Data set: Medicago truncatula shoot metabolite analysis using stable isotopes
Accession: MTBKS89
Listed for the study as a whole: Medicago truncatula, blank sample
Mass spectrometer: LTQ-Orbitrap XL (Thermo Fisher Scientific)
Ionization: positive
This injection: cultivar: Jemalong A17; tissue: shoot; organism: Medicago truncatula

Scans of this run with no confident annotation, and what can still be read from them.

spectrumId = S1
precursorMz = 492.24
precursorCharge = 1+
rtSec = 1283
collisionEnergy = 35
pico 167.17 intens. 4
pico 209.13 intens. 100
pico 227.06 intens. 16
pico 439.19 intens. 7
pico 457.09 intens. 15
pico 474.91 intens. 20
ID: Tentative composition C22H38NO11+. The call may need more than this one scan. (p = 0.84)

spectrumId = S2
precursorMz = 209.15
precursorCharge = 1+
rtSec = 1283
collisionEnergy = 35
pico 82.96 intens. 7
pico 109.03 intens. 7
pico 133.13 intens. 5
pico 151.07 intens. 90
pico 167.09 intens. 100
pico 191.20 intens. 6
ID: Tentative composition C13H21O2+. The call may need more than this one scan.

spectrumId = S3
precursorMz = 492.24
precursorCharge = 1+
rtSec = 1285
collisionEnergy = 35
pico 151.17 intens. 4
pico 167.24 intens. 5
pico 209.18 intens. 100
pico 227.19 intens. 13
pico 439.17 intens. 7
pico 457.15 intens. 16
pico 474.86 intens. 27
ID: Tentative composition C22H38NO11+. The call may need more than this one scan.

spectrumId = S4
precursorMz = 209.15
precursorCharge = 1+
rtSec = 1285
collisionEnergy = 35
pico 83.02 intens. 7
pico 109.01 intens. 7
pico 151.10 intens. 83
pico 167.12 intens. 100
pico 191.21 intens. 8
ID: Tentative composition C13H21O2+. The call may need more than this one scan.

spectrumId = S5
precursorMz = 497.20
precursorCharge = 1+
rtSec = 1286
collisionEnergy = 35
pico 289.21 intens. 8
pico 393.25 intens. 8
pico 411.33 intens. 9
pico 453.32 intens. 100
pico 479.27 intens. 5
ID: Tentative composition C22H34NaO11+. The call may need more than this one scan.

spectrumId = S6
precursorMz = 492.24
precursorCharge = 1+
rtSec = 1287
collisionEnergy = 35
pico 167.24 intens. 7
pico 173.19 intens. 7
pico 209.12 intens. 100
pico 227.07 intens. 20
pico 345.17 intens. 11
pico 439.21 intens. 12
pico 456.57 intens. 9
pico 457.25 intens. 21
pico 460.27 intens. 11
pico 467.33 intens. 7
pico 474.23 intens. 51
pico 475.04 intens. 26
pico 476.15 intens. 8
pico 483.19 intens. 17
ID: Tentative composition C22H38NO11+. The call may need more than this one scan. (p = 0.82)

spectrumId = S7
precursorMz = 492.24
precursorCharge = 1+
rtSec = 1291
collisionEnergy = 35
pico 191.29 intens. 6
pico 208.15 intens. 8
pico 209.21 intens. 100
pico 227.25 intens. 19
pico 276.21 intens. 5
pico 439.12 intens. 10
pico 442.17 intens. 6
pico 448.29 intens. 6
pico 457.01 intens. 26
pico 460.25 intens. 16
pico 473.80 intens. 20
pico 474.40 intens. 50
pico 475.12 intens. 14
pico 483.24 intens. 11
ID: Tentative composition C22H38NO11+. The call may need more than this one scan.

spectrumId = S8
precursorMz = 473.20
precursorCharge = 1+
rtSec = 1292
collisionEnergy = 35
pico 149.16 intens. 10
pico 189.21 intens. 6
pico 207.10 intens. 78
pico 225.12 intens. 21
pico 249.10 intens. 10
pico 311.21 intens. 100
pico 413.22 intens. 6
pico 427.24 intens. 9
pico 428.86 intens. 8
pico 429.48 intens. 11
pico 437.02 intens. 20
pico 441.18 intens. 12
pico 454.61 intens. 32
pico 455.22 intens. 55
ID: Tentative composition C22H33O11+. The call may need more than this one scan.

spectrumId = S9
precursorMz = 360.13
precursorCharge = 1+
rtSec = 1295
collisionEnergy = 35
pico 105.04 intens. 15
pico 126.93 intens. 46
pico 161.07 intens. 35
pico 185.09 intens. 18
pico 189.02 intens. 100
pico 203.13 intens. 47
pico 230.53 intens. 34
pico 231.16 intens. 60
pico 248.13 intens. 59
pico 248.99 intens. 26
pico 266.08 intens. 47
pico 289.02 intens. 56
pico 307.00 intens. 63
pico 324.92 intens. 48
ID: Tentative composition C15H22NO9+. The call may need more than this one scan.

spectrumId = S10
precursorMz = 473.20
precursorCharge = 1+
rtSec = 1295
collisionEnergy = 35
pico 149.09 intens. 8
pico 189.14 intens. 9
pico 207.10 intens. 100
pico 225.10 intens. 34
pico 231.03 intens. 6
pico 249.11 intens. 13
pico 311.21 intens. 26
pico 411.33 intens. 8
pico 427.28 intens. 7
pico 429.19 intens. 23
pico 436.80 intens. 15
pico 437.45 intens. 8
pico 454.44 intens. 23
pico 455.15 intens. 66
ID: Tentative composition C22H33O11+. The call may need more than this one scan.

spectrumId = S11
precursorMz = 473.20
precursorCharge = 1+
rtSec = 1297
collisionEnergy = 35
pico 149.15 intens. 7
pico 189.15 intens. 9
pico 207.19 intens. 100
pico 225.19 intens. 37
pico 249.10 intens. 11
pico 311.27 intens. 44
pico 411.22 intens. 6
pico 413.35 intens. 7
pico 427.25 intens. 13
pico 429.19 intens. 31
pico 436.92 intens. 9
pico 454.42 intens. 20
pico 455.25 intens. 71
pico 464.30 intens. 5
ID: Tentative composition C22H33O11+. The call may need more than this one scan.

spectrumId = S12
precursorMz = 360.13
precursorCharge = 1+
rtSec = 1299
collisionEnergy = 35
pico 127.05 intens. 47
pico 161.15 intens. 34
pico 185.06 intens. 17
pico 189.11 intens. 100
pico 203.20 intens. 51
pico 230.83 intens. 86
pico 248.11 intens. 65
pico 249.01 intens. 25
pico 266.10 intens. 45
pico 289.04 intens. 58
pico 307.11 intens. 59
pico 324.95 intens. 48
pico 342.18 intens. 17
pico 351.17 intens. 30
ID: Tentative composition C15H22NO9+. The call may need more than this one scan.

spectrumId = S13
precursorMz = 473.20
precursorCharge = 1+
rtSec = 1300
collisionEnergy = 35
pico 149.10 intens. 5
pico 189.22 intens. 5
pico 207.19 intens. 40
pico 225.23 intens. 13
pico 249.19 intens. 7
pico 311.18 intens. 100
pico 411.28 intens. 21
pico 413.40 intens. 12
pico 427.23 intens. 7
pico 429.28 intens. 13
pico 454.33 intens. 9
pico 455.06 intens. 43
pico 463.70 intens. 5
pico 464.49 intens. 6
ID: Tentative composition C22H33O11+. The call may need more than this one scan.

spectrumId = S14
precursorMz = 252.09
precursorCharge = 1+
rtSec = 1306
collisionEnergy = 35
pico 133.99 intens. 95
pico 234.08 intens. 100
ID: Tentative composition C12H14NO5+. The call may need more than this one scan.

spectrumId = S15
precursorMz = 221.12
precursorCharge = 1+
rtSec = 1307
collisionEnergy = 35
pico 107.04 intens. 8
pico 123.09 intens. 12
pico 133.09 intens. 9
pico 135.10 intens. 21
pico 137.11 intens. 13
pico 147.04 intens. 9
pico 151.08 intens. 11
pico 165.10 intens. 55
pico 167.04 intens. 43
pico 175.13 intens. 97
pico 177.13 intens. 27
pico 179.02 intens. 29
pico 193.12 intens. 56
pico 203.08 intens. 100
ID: Tentative composition C13H17O3+. The call may need more than this one scan.

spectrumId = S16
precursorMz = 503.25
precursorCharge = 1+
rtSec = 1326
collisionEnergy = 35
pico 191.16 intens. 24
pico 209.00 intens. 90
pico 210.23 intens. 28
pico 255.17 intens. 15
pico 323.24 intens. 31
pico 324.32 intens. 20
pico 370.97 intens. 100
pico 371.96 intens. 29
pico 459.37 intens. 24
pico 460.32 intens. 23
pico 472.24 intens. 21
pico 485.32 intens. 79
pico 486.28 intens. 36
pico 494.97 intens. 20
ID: Tentative composition C24H39O11+. The call may need more than this one scan.

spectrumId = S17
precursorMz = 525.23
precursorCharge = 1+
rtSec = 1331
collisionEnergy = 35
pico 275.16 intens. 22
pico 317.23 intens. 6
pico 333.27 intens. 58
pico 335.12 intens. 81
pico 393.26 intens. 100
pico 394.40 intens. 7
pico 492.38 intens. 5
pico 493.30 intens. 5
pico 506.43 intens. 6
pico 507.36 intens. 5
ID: Tentative composition C24H38NaO11+. The call may need more than this one scan.

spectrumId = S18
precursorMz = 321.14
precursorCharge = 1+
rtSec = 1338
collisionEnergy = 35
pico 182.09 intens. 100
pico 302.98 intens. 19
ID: Tentative composition C16H21N2O5+. The call may need more than this one scan. (p = 0.68)

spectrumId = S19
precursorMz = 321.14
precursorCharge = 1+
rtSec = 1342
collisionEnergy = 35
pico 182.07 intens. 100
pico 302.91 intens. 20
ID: Tentative composition C16H21N2O5+. The call may need more than this one scan. (p = 0.68)

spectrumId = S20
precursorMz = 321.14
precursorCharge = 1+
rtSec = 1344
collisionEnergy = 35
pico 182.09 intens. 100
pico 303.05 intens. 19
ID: Tentative composition C16H21N2O5+. The call may need more than this one scan. (p = 0.68)

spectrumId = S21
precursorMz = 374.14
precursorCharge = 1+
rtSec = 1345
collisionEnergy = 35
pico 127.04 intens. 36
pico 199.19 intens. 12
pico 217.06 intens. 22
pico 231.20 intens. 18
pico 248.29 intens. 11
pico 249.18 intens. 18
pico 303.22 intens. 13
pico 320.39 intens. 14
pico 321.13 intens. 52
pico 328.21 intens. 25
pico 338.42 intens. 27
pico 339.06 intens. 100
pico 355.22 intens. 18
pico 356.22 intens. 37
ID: Tentative composition C16H24NO9+. The call may need more than this one scan.

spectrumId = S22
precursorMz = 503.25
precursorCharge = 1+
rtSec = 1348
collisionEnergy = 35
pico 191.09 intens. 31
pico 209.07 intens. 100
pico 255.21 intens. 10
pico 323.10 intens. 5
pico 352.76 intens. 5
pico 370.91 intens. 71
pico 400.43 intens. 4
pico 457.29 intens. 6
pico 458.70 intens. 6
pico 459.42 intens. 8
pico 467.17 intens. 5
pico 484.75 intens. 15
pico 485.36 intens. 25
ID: Tentative composition C24H39O11+. The call may need more than this one scan. (p = 0.77)

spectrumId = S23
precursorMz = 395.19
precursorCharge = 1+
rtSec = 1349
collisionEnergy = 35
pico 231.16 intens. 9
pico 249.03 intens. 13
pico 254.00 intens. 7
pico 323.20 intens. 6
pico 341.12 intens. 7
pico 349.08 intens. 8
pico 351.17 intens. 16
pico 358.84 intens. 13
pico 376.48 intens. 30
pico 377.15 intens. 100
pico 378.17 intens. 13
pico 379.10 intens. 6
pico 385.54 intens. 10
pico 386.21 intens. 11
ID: Tentative composition C18H27N4O6+. The call may need more than this one scan.

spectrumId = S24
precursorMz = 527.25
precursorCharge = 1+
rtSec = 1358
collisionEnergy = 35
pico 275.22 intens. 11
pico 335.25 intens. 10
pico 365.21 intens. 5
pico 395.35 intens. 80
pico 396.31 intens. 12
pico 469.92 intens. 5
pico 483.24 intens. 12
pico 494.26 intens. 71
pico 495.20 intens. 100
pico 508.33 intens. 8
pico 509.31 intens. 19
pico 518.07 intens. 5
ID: Tentative composition C24H40NaO11+. The call may need more than this one scan.

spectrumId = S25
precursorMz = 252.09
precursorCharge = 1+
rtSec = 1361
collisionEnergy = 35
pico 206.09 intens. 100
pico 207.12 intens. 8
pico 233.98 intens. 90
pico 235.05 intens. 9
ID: Tentative composition C12H14NO5+. The call may need more than this one scan.

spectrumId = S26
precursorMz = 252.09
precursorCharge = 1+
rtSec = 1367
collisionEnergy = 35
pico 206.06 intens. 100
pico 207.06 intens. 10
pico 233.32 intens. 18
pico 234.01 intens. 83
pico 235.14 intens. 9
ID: Tentative composition C12H14NO5+. The call may need more than this one scan.

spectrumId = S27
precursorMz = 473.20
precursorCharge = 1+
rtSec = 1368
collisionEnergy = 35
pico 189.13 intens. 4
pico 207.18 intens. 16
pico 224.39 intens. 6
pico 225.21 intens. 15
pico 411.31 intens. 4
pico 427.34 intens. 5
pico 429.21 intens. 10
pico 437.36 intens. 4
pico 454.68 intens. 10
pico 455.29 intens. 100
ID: Tentative composition C22H33O11+. The call may need more than this one scan.

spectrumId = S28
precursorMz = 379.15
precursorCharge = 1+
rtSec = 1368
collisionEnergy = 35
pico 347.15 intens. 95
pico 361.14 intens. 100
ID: Tentative composition C18H23N2O7+. The call may need more than this one scan. (p = 0.58)

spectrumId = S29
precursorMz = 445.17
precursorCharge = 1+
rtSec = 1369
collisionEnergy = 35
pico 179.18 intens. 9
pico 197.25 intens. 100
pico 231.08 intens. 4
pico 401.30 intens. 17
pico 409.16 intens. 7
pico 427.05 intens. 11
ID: Tentative composition C20H29O11+. The call may need more than this one scan.
